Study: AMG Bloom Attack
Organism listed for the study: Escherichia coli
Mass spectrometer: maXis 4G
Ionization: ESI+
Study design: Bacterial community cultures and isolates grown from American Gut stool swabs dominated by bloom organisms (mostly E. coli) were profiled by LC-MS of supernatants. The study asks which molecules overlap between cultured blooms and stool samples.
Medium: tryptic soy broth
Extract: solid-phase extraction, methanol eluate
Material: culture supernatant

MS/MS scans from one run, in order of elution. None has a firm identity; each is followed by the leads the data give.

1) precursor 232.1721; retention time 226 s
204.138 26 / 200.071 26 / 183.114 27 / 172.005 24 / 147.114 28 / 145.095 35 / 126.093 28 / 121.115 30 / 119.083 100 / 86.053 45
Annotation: Ion formula probably C15H22NO+. This scan alone may not settle the call.

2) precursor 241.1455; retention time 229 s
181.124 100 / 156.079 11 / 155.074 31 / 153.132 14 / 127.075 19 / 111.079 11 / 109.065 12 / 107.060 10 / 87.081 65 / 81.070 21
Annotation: Ion formula probably C13H21O4+. This scan alone may not settle the call. Much of the strong signal is not assigned to this ion.

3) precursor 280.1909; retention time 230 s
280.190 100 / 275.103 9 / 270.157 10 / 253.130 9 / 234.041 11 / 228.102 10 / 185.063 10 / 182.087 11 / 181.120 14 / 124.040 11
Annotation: The ion is C14H27NNaO3+. This ion alone may not settle the call.

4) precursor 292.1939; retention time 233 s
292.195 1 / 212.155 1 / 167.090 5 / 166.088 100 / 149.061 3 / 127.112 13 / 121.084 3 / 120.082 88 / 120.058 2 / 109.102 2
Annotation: [M+H]+ of C17H25NO3; best candidate, uncertain: Phe-C8:0, CCCCCCCC(=O)NC(Cc1ccccc1)C(=O)O. Likely class: Carboxylic acids and derivatives.
Structure candidates for C17H25NO3 [M+H]+, most likely first: Phe-C8:0, CCCCCCCC(=O)NC(Cc1ccccc1)C(=O)O, p=54%; none of these, p=46%
Peak assignments: 127.112 C8H15O+; 120.082 C8H10N+

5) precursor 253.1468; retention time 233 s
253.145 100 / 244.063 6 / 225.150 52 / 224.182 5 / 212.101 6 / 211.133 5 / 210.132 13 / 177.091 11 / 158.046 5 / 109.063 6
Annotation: Losses from the precursor: CO to 225.150. Formula: undetermined. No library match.

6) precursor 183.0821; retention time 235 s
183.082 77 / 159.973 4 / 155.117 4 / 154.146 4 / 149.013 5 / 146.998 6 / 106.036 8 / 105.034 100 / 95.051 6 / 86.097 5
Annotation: Losses from the precursor: C6H6 to 105.034. By mass alone: 86.097 C5H12N+. Ranked ion formulas (unconfirmed): C13H11O+ (22% of fragment height). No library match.

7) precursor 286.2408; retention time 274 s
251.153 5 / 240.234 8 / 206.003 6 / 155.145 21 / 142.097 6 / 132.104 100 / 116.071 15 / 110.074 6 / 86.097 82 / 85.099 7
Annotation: The ion is C16H32NO3+. This scan alone may not settle the call. Much of the strong signal is not assigned to this ion.

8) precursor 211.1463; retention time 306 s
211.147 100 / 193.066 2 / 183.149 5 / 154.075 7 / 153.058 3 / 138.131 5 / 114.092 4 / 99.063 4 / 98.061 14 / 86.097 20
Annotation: Losses from the precursor: CO to 183.149. By mass alone: 86.097 C5H12N+. Commonly read as 86.097 (leucine or isoleucine immonium), though other structures fit. Ranked ion formulas (unconfirmed): C11H19N2O2+ (51% of fragment height). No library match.

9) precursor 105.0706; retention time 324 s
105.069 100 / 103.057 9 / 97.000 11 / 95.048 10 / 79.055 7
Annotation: The ion is C8H9+. This scan alone may not settle the call.

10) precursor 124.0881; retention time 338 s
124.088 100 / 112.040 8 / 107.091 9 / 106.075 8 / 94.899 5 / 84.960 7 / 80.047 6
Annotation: The ion is C6H10N3+. This scan alone may not settle the call.

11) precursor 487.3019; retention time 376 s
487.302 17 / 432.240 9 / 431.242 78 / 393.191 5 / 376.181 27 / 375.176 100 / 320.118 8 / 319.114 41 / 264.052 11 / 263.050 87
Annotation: Ion formula probably C29H44O4P+. This scan alone may not settle the call. Much of the strong signal is not assigned to this ion.

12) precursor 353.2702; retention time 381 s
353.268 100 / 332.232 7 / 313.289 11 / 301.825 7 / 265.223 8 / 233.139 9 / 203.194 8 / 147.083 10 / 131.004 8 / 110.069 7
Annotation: Ion formula probably C19H38NaO4+. This ion alone may not settle the call.

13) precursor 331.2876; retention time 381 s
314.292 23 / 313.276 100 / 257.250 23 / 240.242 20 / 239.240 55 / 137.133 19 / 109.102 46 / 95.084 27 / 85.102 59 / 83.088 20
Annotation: Ion formula probably C19H39O4+.

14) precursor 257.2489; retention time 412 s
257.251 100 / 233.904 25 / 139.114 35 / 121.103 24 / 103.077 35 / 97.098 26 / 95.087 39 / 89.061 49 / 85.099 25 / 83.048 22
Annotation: By mass alone: 89.061 C4H9O2+. Commonly read as 89.061 (polyethylene glycol unit), though other structures fit. Formula: undetermined. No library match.

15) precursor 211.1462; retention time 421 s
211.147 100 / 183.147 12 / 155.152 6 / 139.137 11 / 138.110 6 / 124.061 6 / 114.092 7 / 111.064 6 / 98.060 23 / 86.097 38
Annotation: By mass alone: 86.097 C5H12N+. Commonly read as 86.097 (leucine or isoleucine immonium), though other structures fit. Ranked ion formulas (unconfirmed): C11H19N2O2+ (51% of fragment height). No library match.

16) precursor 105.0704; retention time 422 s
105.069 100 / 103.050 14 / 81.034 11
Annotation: Ion formula probably C8H9+. This scan alone may not settle the call.

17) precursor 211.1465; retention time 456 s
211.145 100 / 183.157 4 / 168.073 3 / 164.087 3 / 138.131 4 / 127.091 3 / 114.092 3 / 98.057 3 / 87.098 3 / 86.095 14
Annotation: Ion formula probably C11H19N2O2+. This scan alone may not settle the call.

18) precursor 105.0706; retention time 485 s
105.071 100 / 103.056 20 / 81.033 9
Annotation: Ion formula probably C8H9+. This scan alone may not settle the call.

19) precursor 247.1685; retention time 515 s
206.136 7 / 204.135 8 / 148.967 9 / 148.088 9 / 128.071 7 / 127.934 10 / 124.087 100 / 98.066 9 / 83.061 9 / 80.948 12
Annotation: The ion is C12H19N6+. This scan alone may not settle the call.
Peak assignments: 124.087 C6H10N3+; 83.061 C4H7N2+

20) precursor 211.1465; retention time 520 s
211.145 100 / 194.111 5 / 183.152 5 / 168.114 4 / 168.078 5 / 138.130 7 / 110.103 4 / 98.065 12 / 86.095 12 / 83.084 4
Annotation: The ion is C11H19N2O2+. This scan alone may not settle the call.

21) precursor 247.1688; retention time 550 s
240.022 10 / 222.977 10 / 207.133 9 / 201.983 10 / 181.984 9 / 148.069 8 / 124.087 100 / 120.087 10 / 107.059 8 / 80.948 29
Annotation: Ion formula probably C12H19N6+. This scan alone may not settle the call.
Peak assignments: 207.133 C9H15N6+ (C3H4 lost); 124.087 C6H10N3+; 107.059 C6H7N2+

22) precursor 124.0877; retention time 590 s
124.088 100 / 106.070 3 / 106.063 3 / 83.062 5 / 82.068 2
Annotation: The ion is C6H10N3+. This scan alone may not settle the call.

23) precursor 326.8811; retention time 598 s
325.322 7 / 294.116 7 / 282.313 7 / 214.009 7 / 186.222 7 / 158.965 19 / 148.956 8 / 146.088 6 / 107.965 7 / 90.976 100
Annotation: Likely inorganic or metal-containing ion. This scan alone may not settle the call.

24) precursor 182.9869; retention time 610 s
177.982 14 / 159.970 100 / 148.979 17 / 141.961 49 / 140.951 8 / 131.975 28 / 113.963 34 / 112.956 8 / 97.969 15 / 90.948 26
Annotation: Likely inorganic or metal-containing ion.

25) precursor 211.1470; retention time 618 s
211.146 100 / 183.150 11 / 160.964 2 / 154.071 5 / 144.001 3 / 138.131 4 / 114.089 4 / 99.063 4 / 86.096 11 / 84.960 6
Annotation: Losses from the precursor: CO to 183.150. Formula: undetermined. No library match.

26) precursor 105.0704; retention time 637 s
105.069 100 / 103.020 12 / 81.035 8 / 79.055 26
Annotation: Ion formula probably C8H9+.
Peak assignments: 105.069 C8H9+ precursor; 79.055 C6H7+ (C2H2 lost)

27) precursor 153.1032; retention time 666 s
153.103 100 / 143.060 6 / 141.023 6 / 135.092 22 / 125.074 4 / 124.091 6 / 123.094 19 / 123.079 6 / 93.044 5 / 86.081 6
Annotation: The ion is C8H13N2O+. This scan alone may not settle the call.

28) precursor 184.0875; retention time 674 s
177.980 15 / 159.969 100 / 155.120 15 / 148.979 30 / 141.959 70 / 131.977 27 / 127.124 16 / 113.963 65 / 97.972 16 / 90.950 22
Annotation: Likely inorganic or metal-containing ion.

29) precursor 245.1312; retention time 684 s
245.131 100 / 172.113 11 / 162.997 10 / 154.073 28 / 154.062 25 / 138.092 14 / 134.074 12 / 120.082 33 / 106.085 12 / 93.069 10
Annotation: The ion is C14H17N2O2+. This scan alone may not settle the call.

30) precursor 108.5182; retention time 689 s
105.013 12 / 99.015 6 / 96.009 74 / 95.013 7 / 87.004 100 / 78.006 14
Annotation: Formula: undetermined. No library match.

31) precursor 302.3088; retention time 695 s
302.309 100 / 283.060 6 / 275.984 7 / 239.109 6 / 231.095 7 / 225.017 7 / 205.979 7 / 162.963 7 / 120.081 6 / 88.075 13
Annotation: By mass alone: 88.075 C4H10NO+. Formula: undetermined. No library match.

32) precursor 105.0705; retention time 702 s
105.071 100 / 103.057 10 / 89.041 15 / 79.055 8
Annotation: The ion is C8H9+. This scan alone may not settle the call.

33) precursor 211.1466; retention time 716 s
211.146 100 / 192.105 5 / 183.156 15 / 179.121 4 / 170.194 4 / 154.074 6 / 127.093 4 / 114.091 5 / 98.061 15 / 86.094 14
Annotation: Losses from the precursor: CH4O to 179.121. By mass alone: 98.061 C5H8NO+. Formula: undetermined. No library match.

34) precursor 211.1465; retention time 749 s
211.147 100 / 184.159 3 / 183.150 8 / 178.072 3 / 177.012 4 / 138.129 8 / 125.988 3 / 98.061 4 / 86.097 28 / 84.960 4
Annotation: Losses from the precursor: CO to 183.150. By mass alone: 138.129 C9H16N+, 86.097 C5H12N+. Commonly read as 86.097 (leucine or isoleucine immonium), though other structures fit. Formula: undetermined. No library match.
